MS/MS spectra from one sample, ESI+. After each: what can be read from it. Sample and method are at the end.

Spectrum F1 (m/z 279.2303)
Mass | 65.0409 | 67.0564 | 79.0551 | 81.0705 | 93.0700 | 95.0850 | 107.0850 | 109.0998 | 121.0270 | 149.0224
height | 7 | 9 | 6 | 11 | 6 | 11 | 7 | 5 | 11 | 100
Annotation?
Assigned ions: 107.0850 C8H11+, 95.0850 C7H11+, 93.0700 C7H9+, 81.0705 C6H9+, 79.0551 C6H7+. The ion is C18H31O2+. Some main peaks are unassigned, so the spectrum may be mixed. Elutes at 6.7 min.

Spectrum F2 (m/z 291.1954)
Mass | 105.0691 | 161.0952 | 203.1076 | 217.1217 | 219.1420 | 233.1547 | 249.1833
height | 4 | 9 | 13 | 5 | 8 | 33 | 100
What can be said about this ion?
The ion is C18H27O3+. This scan alone may not settle the call. Elutes at 6.6 min.

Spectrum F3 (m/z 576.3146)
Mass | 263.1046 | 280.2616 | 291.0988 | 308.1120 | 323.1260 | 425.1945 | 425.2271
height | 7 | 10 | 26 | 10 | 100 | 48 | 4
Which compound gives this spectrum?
Best ion formula, uncertain: C31H46NO9+. Some main peaks are unassigned, so the spectrum may be mixed. Elutes at 6.6 min.

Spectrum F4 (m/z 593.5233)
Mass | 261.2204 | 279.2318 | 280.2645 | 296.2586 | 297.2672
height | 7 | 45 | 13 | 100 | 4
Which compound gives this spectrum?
Ranked ion formulas (unconfirmed): C36H69N2O4+ (97% of fragment height). Elutes at 6.8 min.

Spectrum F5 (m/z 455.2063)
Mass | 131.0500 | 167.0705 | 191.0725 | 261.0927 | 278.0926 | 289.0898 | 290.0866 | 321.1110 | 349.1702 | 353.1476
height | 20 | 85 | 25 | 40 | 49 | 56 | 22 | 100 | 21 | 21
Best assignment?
Assigned ions: 321.1110 C20H17O4+, 261.0927 C18H13O2+, 167.0705 C9H11O3+, 131.0500 C9H7O+. Best ion formula, uncertain: C26H31O7+. Confidence 0.81. Elutes at 6.9 min.

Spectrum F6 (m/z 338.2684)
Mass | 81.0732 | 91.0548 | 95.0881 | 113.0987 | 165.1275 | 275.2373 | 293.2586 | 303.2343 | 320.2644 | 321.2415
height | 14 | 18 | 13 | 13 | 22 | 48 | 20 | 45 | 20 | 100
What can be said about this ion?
Precursor loses NH3 to 321.2415. The ion is C20H36NO3+. This scan alone may not settle the call. Confidence 0.90. Elutes at 6.7 min.

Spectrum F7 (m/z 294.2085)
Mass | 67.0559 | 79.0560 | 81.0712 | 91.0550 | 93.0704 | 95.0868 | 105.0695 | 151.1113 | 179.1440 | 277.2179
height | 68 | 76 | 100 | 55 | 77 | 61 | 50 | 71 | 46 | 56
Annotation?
Best ion formula, uncertain: C17H28NO3+. This scan alone may not settle the call. Confidence 0.63. Elutes at 6.6 min.

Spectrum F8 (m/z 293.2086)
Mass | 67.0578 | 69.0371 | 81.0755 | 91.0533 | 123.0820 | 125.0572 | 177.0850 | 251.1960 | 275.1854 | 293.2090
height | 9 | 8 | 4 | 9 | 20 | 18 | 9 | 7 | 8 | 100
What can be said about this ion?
No confident match or formula. Elutes at 6.8 min.

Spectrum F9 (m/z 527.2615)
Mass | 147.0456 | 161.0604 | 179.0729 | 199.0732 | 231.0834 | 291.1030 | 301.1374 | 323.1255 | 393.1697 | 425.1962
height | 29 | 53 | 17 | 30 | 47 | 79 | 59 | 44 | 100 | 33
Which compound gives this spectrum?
[M+H]+ of C30H38O8; a weak lead is COc1cc(C2Oc3c(OC)cc(C=CCOC(=O)CC(C)C)cc3C2COC(=O)CC(C)C)ccc1O or something close to it. This scan alone may not settle the call. Confidence 0.50. Elutes at 6.7 min.
Chance of each structure for C30H38O8 [M+H]+: 0.31 COc1cc(C2Oc3c(OC)cc(C=CCOC(=O)CC(C)C)cc3C2COC(=O)CC(C)C)ccc1O | 0.69 something else

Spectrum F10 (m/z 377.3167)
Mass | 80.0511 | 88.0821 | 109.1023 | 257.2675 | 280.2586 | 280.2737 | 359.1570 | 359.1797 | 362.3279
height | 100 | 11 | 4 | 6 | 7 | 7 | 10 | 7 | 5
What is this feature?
The ion is C23H41N2O2+. This scan alone may not settle the call. Some main peaks are unassigned, so the spectrum may be mixed. Elutes at 6.7 min.

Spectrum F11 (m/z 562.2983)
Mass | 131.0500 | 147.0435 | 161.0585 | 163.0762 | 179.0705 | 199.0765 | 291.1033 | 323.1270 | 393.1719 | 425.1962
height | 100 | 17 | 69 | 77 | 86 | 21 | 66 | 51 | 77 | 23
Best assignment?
Assigned ions: 291.1033 C19H15O3+, 199.0765 C13H11O2+, 179.0705 C10H11O3+, 163.0762 C10H11O2+, 147.0435 C9H7O2+, 131.0500 C9H7O+. [M+NH4]+ of C30H40O9; a weak lead is COc1cc(C(O)C(COC(=O)CC(C)C)Oc2ccc(C=CCOC(=O)CC(C)C)cc2OC)ccc1O or something close to it. Confidence 0.51. Elutes at 6.7 min.
Chance of each structure for C30H40O9 [M+NH4]+: 0.41 COc1cc(C(O)C(COC(=O)CC(C)C)Oc2ccc(C=CCOC(=O)CC(C)C)cc2OC)ccc1O | 0.59 something else

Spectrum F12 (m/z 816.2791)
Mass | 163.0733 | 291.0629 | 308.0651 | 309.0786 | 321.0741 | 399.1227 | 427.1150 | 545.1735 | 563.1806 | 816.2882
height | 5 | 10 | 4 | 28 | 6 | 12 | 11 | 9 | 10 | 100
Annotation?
Assigned ions: 545.1735 C38H25O4+, 399.1227 C25H19O5+, 321.0741 C19H13O5+. Best ion formula, uncertain: C50H42NO10+. Confidence 0.65. Elutes at 6.8 min.

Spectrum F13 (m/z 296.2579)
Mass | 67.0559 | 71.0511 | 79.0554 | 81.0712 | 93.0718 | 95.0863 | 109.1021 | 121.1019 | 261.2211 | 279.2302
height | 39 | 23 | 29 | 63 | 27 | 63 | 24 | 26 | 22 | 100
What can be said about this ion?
Precursor loses NH3 to 279.2302, H2O + NH3 to 261.2211. Assigned ions: 95.0863 C7H11+, 81.0712 C6H9+. The ion is C18H34NO2+. Confidence 0.98. Elutes at 6.6 min.

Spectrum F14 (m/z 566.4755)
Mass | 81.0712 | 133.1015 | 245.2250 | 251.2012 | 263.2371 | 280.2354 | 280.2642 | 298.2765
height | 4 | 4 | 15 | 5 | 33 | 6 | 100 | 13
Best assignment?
Assigned ions: 298.2765 C18H36NO2+, 280.2642 C18H34NO+, 263.2371 C18H31O+, 251.2012 C16H27O2+. Best ion formula, uncertain: C34H64NO5+. Confidence 0.86. Elutes at 6.7 min.

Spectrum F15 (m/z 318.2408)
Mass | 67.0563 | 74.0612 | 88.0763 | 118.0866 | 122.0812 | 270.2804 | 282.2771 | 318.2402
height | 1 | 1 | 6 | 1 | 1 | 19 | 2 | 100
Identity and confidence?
The ion is C18H33NNaO2+. Another ion of the same compound would help confirm this. Elutes at 6.8 min.

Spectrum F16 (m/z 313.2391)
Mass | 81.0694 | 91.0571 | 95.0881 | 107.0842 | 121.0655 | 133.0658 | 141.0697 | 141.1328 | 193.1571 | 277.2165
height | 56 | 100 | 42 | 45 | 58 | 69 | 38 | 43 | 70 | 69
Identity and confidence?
Peaks explained: 277.2165 C18H29O2+, 133.0658 C9H9O+, 121.0655 C8H9O+. Best ion formula, uncertain: C18H33O4+. Some main peaks are unassigned, so the spectrum may be mixed. Elutes at 6.6 min.

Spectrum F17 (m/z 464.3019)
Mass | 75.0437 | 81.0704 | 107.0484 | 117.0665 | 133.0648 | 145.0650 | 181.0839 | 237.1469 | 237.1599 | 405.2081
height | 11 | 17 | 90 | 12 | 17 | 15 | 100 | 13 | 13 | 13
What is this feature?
Fragment formulas: 133.0648 C9H9O+, 107.0484 C7H7O+, 81.0704 C6H9+. The ion is C26H42NO6+. Confidence 0.99. Elutes at 6.8 min.

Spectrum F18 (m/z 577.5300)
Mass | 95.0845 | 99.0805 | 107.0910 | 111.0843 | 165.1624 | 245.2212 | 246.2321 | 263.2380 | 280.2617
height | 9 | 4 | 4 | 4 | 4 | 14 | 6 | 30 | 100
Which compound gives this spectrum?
Main product ions: 263.2380 C18H31O+, 245.2212 C13H29N2O2+, 99.0805 C6H11O+, 95.0845 C7H11+. Best ion formula, uncertain: C36H69N2O3+. Elutes at 6.8 min.

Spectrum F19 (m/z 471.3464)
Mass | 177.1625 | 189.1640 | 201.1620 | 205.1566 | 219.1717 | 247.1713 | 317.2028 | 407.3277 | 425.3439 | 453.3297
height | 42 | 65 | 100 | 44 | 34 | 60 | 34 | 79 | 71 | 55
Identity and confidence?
Precursor loses CH2O2 to 425.3439. Peaks explained: 425.3439 C29H45O2+, 247.1713 C16H23O2+, 189.1640 C14H21+. The ion is C30H47O4+. Elutes at 6.7 min.

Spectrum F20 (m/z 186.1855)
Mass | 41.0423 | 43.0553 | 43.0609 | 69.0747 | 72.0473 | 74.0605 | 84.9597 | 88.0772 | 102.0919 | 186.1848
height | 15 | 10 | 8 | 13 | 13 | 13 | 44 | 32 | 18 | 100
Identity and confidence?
Fragments: 102.0919 C5H12NO+, 88.0772 C4H10NO+, 74.0605 C3H8NO+, 43.0553 C3H7+. The ion is C11H24NO+. Elutes at 6.6 min.

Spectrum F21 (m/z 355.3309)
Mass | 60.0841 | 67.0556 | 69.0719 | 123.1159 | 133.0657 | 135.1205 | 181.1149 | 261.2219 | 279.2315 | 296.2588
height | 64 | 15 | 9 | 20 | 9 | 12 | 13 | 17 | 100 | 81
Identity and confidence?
Precursor loses C3H9N to 296.2588. Best ion formula, uncertain: C21H43N2O2+. This scan alone may not settle the call. Some main peaks are unassigned, so the spectrum may be mixed. Elutes at 6.9 min.

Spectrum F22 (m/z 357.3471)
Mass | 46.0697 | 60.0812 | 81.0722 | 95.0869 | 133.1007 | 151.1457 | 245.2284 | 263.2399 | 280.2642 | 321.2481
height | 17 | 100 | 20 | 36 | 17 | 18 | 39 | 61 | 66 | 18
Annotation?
Best ion formula, uncertain: C21H45N2O2+. This scan alone may not settle the call. Confidence 0.72. Elutes at 6.6 min.

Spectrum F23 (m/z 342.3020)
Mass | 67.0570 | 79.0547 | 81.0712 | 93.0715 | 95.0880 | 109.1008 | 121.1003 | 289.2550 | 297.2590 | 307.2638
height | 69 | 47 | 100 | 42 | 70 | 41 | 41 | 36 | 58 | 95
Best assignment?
Precursor loses H2O + NH3 to 307.2638. The ion is C20H40NO3+. This scan alone may not settle the call. Confidence 0.96. Elutes at 6.9 min.

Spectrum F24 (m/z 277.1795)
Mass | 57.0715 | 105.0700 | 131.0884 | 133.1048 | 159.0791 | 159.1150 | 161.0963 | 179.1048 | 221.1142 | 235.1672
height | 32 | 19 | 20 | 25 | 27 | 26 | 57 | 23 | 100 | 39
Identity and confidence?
The ion is C17H25O3+. This scan alone may not settle the call. Elutes at 6.8 min.

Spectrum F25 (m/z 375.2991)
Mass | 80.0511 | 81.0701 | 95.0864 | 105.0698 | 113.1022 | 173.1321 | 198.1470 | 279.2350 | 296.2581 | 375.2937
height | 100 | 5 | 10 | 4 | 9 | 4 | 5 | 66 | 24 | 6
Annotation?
Fragments: 296.2581 C18H34NO2+, 173.1321 C13H17+, 105.0698 C8H9+, 95.0864 C7H11+, 81.0701 C6H9+. Ion C23H39N2O2+, likely [M+H]+ of C23H38N2O2; structure open. Some main peaks are unassigned, so the spectrum may be mixed. Elutes at 6.9 min.

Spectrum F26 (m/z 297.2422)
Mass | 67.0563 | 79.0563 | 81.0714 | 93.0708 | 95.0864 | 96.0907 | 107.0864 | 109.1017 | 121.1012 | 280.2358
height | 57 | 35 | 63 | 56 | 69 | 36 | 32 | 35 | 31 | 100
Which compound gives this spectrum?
Main product ions: 121.1012 C9H13+, 109.1017 C8H13+, 107.0864 C8H11+, 95.0864 C7H11+, 93.0708 C7H9+. The ion is C18H33O3+. Elutes at 6.7 min.

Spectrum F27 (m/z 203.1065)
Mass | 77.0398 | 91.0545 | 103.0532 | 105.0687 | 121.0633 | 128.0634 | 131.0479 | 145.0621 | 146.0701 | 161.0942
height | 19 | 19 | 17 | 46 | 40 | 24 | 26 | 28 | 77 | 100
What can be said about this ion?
The ion is C13H15O2+. Another ion of the same compound would help confirm this. Some main peaks are unassigned, so the spectrum may be mixed. Elutes at 6.8 min.

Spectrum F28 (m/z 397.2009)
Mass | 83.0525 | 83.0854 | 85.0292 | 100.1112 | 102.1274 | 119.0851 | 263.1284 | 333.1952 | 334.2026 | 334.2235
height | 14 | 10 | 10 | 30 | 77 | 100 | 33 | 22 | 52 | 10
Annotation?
The ion is C24H29O5+. This scan alone may not settle the call. Some main peaks are unassigned, so the spectrum may be mixed. Elutes at 6.9 min.

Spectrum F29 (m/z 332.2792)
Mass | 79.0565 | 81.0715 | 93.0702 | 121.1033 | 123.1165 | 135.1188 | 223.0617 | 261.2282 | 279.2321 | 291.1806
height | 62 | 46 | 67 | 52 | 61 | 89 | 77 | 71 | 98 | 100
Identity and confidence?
Assigned ions: 279.2321 C18H31O2+, 123.1165 C9H15+, 93.0702 C7H9+. Best ion formula, uncertain: C18H38NO4+. Some main peaks are unassigned, so the spectrum may be mixed. Elutes at 6.7 min.

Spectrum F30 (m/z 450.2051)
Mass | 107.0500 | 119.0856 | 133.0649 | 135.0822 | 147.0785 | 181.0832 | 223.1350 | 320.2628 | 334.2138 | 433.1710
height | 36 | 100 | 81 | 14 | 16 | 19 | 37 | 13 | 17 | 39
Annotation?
By mass alone: 119.0856 C9H11+, 107.0500 C7H7O+. Ranked ion formulas (unconfirmed): C22H32N3O5S+ (92% of fragment height). Elutes at 6.8 min.

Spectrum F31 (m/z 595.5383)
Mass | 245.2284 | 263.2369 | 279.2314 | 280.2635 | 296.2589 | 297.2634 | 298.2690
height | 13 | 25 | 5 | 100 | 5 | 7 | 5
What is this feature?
Assigned ions: 280.2635 C18H34NO+, 263.2369 C18H31O+. Best ion formula, uncertain: C36H71N2O4+. Confidence 0.65. Elutes at 6.8 min.

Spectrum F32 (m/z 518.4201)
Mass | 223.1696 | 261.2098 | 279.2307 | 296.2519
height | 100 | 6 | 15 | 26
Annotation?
Assigned ions: 279.2307 C18H31O2+, 223.1696 C14H23O2+. Best ion formula, uncertain: C32H56NO4+. Confidence 0.52. Elutes at 6.8 min.
Chance of each structure for C32H52O4 [M+NH4]+: 0.11 COC(C=C(C)C)CC(C)C1CCC2(C)C3C=CC45OC(OC)C3(CCC12C)C4CCC(O)C5(C)C | 0.89 something else

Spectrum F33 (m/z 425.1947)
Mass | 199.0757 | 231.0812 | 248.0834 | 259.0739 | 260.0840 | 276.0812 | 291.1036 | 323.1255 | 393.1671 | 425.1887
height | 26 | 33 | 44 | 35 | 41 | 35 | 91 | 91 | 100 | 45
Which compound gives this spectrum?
Precursor loses CH4O to 393.1671. The ion is C25H29O6+. This scan alone may not settle the call. Elutes at 6.7 min.

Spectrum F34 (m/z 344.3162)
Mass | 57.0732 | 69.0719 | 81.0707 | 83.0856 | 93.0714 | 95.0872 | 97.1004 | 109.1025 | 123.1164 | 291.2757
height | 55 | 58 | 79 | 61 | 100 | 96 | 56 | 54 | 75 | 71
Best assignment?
Assigned ions: 123.1164 C9H15+, 83.0856 C6H11+, 81.0707 C6H9+. The ion is C20H42NO3+. Elutes at 6.9 min.

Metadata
Source given for the study: unidentified soil organisms
MS platform: TripleTOF 5600
Material: soil
Method: positive mode, TripleTOF 5600
Study: Nitrogen deposition soil samples
MassIVE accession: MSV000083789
